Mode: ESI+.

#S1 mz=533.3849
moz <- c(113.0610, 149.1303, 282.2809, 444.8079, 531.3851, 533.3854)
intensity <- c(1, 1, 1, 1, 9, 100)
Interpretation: Best ion formula, uncertain: C30H54NaO6+. This ion alone may not settle the call. Retention 568 s.

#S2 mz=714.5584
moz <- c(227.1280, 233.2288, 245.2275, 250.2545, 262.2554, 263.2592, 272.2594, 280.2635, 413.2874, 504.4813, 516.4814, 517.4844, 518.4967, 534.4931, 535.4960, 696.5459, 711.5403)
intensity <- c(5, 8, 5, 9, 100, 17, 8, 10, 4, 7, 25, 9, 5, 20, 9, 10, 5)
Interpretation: A weak lead: HexCer 34:2;O3, C40H75NO9, [M+H]+. Confidence 0.52. Retention 570 s.

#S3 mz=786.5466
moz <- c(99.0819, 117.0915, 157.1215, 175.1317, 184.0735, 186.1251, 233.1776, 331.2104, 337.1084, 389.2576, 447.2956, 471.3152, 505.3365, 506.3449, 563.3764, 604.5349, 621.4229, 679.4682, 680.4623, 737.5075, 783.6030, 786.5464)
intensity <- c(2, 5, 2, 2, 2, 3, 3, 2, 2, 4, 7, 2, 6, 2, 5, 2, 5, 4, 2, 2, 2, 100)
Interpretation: Likely the lipid PC O-36:6 (C44H78NO7P, [M+Na]+). This ion alone may not settle the call. Confidence 0.70. Retention 580 s.

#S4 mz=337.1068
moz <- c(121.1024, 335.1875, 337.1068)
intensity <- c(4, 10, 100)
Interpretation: Best ion formula, uncertain: C18H18NaO5+. A better scan would help confirm this. Retention 581 s.

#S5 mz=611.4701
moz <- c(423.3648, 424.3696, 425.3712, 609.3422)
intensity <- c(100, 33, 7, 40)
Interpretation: Likely formula C39H62O5 ([M+H]+, ion C39H63O5+). Likely class: Prenol lipids. Confidence 0.87. Retention 583 s.

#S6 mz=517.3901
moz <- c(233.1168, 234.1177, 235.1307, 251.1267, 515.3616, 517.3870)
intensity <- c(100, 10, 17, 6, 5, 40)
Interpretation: Fragments: 251.1267 C12H20NaO4+, 235.1307 C12H20NaO3+, 233.1168 C12H18NaO3+. Likely formula C30H54O5 ([M+Na]+, ion C30H54NaO5+). Confidence 0.88. Retention 584 s.

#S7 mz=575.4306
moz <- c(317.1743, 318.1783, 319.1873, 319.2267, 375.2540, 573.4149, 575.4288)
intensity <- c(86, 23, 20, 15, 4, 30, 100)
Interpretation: Best ion formula, uncertain: C33H60NaO6+. This spectrum alone may not be enough to confirm it. Confidence 0.54. Retention 585 s.

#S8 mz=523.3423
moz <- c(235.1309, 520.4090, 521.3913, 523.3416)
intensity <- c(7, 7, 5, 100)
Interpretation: Best ion formula, uncertain: C31H48NaO5+. Retention 588 s.

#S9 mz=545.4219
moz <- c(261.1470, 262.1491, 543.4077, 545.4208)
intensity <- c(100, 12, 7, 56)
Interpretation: Likely formula C32H58O5 ([M+Na]+, ion C32H58NaO5+). Confidence 0.88. Retention 596 s.
Possible structures for C32H58O5 [M+Na]+ (probability): CCCCCCCCCCCCCCCCCC(=O)OC1CCC(C)C23OC(C)C(CC(O)C12C)C3O (in silico), p=0.04; CCCCCCCCCCCCCCCCCC(=O)OC1CCC(O)C2CC(=O)OC(C)CCCCC12 (in silico), p=0.03; CCCCCCCCCCCCCCCCCOC1OC2OC3(C)CCC4C(C)CCC(C1C)C24OO3 (in silico), p=0.03; none of these, p=0.90

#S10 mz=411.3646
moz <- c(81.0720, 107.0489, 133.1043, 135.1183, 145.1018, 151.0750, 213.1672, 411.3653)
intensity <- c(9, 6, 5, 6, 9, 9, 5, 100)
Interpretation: Best ion formula, uncertain: C29H47O+. A better scan would help confirm this. Retention 599 s.

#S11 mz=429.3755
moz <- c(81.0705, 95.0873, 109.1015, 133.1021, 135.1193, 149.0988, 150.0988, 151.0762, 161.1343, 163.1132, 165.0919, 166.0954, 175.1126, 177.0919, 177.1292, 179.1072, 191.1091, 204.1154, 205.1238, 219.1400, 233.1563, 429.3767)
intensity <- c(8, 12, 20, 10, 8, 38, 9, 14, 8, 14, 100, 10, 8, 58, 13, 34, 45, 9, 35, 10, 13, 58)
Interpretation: Composition C29H49O2+; not identified further. Likely class: Prenol lipids. A better scan would help confirm this. Confidence 0.94. Retention 604 s.
Possible structures for C29H48O2 [M+H]+ (probability): C=C(C)CCCC(C)CCCC(C)CCCC1(C)CCc2c(C)c(O)c(C)c(C)c2O1, p=0.30; C=C(C)C(CCC(C)CCCC(C)C)CCC1(C)CCc2c(C)c(O)c(C)c(C)c2O1, p=0.03; none of these, p=0.67

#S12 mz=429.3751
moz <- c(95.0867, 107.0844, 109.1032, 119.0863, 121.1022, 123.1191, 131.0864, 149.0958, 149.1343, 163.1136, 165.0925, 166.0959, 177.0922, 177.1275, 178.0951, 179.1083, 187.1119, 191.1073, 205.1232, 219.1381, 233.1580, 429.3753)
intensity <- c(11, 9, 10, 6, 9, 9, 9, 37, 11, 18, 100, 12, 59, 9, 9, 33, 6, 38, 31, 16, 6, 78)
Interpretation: Composition C29H49O2+; not identified further. Likely class: Prenol lipids. A better scan would help confirm this. Confidence 0.93. Retention 606 s.
Possible structures for C29H48O2 [M+H]+ (probability): C=C(C)CCCC(C)CCCC(C)CCCC1(C)CCc2c(C)c(O)c(C)c(C)c2O1, p=0.30; C=C(C)C(CCC(C)CCCC(C)C)CCC1(C)CCc2c(C)c(O)c(C)c(C)c2O1, p=0.03; none of these, p=0.67

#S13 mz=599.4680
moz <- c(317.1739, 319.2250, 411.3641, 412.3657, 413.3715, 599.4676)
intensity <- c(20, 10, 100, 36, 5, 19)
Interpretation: Best ion formula, uncertain: C36H64NaO5+. A better scan would help confirm this. Confidence 0.74. Retention 611 s.

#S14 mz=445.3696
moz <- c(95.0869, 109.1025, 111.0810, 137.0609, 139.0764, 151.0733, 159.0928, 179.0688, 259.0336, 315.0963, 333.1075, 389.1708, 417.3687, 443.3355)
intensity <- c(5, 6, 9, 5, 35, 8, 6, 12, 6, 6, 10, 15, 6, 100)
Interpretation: Best ion formula, uncertain: C29H49O3+. This spectrum alone may not be enough to confirm it. Some main peaks are unassigned, so the spectrum may be mixed. Retention 616 s.

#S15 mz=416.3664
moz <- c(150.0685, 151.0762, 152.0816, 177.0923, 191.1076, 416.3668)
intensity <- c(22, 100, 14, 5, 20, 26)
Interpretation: Candidate ion formulas, none certain: C26H46N3O+ (76% of fragment height). Retention 623 s.

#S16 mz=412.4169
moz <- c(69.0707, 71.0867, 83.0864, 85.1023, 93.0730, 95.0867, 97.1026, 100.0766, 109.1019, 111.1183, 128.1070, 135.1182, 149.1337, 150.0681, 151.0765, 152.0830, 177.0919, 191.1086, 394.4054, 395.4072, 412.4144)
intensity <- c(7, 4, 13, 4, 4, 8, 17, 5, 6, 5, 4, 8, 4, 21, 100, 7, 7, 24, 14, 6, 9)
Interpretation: Peaks explained: 394.4054 C26H52NO+, 97.1026 C7H13+, 95.0867 C7H11+, 83.0864 C6H11+. Best ion formula, uncertain: C26H54NO2+. Retention 626 s.

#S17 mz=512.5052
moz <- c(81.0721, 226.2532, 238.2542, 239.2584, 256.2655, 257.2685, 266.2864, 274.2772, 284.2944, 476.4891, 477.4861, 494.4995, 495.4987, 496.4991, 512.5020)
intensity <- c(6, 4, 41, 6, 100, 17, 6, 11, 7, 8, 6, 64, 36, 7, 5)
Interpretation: Likely formula C32H65NO3 ([M+H]+, ion C32H66NO3+). Likely class: Sphingolipids. Confidence 1.00. Retention 628 s.

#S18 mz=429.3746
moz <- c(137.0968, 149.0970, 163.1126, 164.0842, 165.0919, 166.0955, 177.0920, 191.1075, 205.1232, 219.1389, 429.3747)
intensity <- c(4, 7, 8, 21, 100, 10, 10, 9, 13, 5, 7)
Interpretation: Fragments: 205.1232 C13H17O2+, 191.1075 C12H15O2+, 177.0920 C11H13O2+, 165.0919 C10H13O2+, 163.1126 C11H15O+, 149.0970 C10H13O+. Likely formula C29H48O2 ([M+H]+, ion C29H49O2+). Likely class: Prenol lipids. Confidence 0.74. Retention 639 s.
Possible structures for C29H48O2 [M+H]+ (probability): C=C(C)CCCC(C)CCCC(C)CCCC1(C)CCc2c(C)c(O)c(C)c(C)c2O1, p=0.30; C=C(C)C(CCC(C)CCCC(C)C)CCC1(C)CCc2c(C)c(O)c(C)c(C)c2O1, p=0.03; none of these, p=0.67

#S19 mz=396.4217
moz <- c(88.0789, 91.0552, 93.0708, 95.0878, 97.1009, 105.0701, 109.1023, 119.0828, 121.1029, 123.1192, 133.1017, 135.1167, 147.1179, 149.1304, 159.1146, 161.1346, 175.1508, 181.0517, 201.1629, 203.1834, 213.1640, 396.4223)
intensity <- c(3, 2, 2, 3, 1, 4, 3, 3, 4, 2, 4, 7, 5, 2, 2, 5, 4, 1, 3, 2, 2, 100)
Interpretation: Best ion formula, uncertain: C26H54NO+. A better scan would help confirm this. Retention 661 s.

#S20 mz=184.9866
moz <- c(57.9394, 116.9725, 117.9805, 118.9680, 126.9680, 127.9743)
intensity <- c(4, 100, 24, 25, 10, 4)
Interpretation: Likely inorganic or metal-containing ion. Confidence 0.80. Retention 664 s.

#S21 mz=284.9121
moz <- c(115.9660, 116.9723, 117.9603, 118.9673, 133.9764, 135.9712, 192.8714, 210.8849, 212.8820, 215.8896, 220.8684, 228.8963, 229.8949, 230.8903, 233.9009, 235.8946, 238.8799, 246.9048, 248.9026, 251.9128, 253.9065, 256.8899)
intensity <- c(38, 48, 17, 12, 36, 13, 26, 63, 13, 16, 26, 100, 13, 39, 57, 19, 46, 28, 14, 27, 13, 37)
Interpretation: Likely inorganic or metal-containing ion. Confidence 0.80. Retention 669 s.

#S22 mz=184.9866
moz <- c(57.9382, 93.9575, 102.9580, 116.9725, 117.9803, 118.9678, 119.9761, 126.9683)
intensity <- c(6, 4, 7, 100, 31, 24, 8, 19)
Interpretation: Likely inorganic or metal-containing ion. Confidence 0.80. Retention 700 s.

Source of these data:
Source: Homo sapiens
Acquired on: maXis
Preparation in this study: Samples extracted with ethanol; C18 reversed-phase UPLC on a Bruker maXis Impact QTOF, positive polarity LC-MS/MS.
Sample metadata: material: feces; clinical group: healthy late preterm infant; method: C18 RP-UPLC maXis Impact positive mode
